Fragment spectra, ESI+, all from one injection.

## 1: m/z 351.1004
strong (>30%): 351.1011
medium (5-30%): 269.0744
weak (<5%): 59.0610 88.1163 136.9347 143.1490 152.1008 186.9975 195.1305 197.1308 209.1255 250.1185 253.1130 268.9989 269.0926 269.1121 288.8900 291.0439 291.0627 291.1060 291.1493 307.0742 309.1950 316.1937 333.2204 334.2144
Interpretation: Fragments with one fitting formula: 59.0610 C2H7N2+. Formula candidates: C16H19N2O5S+ 0.19. Observed at 0.5 min.

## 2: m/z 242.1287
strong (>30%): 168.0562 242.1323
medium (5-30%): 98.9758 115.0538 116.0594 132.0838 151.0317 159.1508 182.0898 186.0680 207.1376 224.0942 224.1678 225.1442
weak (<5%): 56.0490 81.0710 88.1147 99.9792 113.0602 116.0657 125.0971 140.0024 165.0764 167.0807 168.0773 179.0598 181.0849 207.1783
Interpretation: The ion is C13H21ClNO+. This scan alone may not settle the call. Observed at 0.5 min.

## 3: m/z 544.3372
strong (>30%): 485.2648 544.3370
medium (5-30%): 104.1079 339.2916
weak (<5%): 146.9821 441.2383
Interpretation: A weak lead: LPC 18:1, C26H52NO7P, [M+Na]+. This ion alone may not settle the call. Observed at 1.8 min.
Annotated peaks: 544.3370 precursor | 485.2648 C23H43NaO7P+ loss of C3H9N | 339.2916 C21H39O3+ | 146.9821 C2H5NaO4P+ | 104.1079 C5H14NO+

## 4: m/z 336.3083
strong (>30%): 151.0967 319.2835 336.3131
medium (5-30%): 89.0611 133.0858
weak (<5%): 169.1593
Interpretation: Tentatively Triethylene Glycol Monododecyl Ether, CCCCCCCCCCCCOCCOCCOCCO or a related isomer (C18H38O4, [M+NH4]+). Observed at 1.9 min.
Candidates for C18H38O4 [M+NH4]+, with the chance of each: 70% Triethylene Glycol Monododecyl Ether, CCCCCCCCCCCCOCCOCCOCCO | 6% 2-[2-[2-(10-methylundecoxy)ethoxy]ethoxy]ethanol, CC(C)CCCCCCCCCOCCOCCOCCO | 5% 2-[2-[2-(3-methylundecoxy)ethoxy]ethoxy]ethanol, CCCCCCCCC(C)CCOCCOCCOCCO | 4% 2-[2-[2-(9-methylundecoxy)ethoxy]ethoxy]ethanol, CCC(C)CCCCCCCCOCCOCCOCCO | 3% 2-[2-[2-(5-methylundecoxy)ethoxy]ethoxy]ethanol, CCCCCCC(C)CCCCOCCOCCOCCO | 12% other
Annotated peaks: 336.3131 precursor | 319.2835 C18H39O4+ loss of NH3 | 169.1593 C11H21O+ loss of C7H21NO3 | 151.0967 C6H15O4+ loss of C12H27N

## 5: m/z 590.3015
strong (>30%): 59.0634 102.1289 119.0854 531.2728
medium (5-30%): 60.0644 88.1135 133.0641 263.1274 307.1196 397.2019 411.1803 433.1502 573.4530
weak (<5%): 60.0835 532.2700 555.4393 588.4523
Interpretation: Fragments with one fitting formula: 119.0854 C9H11+, 102.1289 C6H16N+. Observed at 2.1 min.

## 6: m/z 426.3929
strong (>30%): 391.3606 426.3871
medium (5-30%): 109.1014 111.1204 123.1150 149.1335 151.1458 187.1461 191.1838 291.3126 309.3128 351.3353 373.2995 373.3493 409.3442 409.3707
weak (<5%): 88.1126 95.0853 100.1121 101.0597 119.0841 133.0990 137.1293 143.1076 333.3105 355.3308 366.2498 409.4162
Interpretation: Formula candidates: C26H52NO3+ 0.67. Top candidate: [M+H]+ of C26H51NO3. If C26H52NO3+: fragment formulas: 409.3707 C26H49O3+, 391.3606 C26H47O2+, 373.3493 C26H45O+, 149.1335 C11H17+, 109.1014 C8H13+, 101.0597 C5H9O2+, 100.1121 C6H14N+, 95.0853 C7H11+. Observed at 2.3 min.

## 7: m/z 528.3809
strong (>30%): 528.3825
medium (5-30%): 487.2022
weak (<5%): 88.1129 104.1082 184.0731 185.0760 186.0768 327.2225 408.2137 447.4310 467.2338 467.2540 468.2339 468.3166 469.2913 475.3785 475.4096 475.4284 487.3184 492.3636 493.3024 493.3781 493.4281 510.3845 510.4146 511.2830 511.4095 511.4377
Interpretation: Neutral losses: 2 H2O to 492.3636. Fragments with one fitting formula: 104.1082 C5H14NO+, 88.1129 C5H14N+. Possible markers: 104.1082 (choline). Observed at 2.4 min.

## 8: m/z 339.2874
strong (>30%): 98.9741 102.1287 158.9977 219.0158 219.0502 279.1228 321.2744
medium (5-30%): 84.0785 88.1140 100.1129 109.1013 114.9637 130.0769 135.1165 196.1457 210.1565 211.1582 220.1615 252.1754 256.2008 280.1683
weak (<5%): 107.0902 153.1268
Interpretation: Fragments with one fitting formula: 109.1013 C8H13+, 102.1287 C6H16N+, 100.1129 C6H14N+. Observed at 2.9 min.

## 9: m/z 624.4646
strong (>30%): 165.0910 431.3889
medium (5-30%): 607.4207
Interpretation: Formula candidates: C39H62NO5+ 0.21. Observed at 3.3 min.

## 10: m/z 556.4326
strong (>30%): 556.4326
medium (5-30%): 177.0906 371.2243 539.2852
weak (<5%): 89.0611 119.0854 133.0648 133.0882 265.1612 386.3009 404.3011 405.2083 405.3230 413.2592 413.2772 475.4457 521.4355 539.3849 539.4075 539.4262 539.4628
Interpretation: Fragments with one fitting formula: 119.0854 C9H11+, 89.0611 C4H9O2+. Observed at 3.6 min.

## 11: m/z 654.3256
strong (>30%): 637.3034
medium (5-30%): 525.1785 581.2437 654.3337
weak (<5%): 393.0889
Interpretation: Neutral losses: NH3 to 637.3034. Formula candidates: C36H48NO10+ 0.20. Observed at 4.2 min.

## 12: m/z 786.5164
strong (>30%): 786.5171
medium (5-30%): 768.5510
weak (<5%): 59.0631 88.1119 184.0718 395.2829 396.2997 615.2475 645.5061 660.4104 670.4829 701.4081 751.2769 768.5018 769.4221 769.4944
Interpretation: Neutral losses: NH3 to 769.4944. Fragments with one fitting formula: 88.1119 C5H14N+. Observed at 4.3 min.

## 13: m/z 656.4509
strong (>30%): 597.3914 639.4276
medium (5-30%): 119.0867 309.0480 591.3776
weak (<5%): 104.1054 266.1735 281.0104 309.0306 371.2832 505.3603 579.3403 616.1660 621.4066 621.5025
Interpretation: Neutral losses: NH3 to 639.4276. Fragments with one fitting formula: 119.0867 C9H11+. Formula candidates: C34H62N3O9+ 0.15. Observed at 5.0 min.

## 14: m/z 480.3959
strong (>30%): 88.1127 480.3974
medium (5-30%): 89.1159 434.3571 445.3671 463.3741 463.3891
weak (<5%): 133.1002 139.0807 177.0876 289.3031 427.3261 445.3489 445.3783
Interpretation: Ion formula probably C29H52NO4+. The selected precursor is its M+2 isotope peak. Observed at 5.4 min.

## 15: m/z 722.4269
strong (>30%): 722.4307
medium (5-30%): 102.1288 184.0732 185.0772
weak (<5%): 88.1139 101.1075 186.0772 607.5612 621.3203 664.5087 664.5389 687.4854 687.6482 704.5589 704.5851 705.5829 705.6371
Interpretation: Fragments with one fitting formula: 102.1288 C6H16N+, 101.1075 C5H13N2+. Observed at 5.5 min.

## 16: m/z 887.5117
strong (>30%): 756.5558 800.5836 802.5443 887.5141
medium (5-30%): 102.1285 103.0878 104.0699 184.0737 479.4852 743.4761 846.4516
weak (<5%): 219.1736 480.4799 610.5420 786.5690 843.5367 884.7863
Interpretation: Fragments with one fitting formula: 104.0699 C4H10NO2+, 103.0878 C4H11N2O+, 102.1285 C6H16N+. Observed at 5.6 min.

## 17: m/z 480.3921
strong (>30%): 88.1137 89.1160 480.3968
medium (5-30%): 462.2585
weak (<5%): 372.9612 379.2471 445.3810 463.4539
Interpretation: Ion formula probably C29H52NO4+. The selected precursor is its M+2 isotope peak. Observed at 7.5 min.

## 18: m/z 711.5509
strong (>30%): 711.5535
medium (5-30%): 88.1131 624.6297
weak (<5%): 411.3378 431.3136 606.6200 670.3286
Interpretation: Ion formula probably C43H76NaO6+. This ion alone may not settle the call. Observed at 8.6 min.

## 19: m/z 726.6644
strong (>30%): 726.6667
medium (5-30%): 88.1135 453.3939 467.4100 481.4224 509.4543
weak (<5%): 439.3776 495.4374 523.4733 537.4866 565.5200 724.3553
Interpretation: Ion formula probably C44H88NO6+. This scan alone may not settle the call. Observed at 9.5 min.
Annotated peaks: 726.6667 precursor | 537.4866 C34H65O4+ loss of C10H23NO2 | 523.4733 C33H63O4+ | 509.4543 C32H61O4+ | 481.4224 C30H57O4+ | 467.4100 C29H55O4+ | 453.3939 C28H53O4+ | 439.3776 C27H51O4+

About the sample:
Sample metadata: run type: pooled QC; method: reversed-phase LC-MS, positive mode, QTOF
Project: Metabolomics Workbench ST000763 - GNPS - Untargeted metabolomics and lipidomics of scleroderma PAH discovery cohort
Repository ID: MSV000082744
